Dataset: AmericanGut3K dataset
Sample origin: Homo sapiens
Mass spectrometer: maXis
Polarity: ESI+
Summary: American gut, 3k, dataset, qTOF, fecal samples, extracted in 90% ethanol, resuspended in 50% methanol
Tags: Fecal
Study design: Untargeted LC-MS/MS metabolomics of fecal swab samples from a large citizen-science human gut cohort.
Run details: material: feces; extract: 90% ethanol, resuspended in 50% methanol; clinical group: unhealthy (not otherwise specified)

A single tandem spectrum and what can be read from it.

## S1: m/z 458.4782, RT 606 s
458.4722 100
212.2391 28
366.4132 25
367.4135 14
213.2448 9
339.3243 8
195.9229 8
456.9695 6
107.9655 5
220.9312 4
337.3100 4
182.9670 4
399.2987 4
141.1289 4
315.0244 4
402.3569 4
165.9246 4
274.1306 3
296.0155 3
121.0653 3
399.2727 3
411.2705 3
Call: Losses from the precursor: C3H9NO2 to 367.4135. Fragments with one fitting formula: 121.0653 C8H9O+. Formula: undetermined. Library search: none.
